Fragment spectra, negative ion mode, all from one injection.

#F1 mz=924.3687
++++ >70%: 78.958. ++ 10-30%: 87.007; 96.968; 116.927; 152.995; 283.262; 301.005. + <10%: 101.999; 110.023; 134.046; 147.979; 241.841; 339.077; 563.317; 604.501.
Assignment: No formula scored well. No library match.

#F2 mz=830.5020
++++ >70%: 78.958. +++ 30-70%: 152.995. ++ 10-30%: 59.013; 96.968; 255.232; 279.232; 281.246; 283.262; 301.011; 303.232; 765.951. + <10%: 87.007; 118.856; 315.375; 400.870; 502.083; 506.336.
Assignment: No formula scored well. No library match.

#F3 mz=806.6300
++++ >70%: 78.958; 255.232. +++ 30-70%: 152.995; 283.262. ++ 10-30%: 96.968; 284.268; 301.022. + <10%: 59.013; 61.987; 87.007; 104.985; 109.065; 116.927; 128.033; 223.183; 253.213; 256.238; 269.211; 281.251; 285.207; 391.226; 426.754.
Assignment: Probably PC O-35:0, C43H88NO7P, as [M+HCOO]-. (p = 0.82).
Peaks:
- m/z 59.013 C2H3O2-
- m/z 78.958 O3P-
- m/z 87.007 C3H3O3-
- m/z 96.968 H2O4P-
- m/z 109.065 C7H9O-
- m/z 255.232 C16H31O2-
- m/z 269.211 C16H29O3-
- m/z 283.262 C18H35O2-

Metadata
Species named by the depositors: Rattus norvegicus
Acquired on: Thermo Q Exactive HF-X Orbitrap
Sample metadata: method: negative ion mode, reversed phase HSS T3; material: Rat H9C2 cell line; chromatography: Reversed phase; ACQUITY UPLC HSS T3 (100 x 2.1mm,1.8um)
Data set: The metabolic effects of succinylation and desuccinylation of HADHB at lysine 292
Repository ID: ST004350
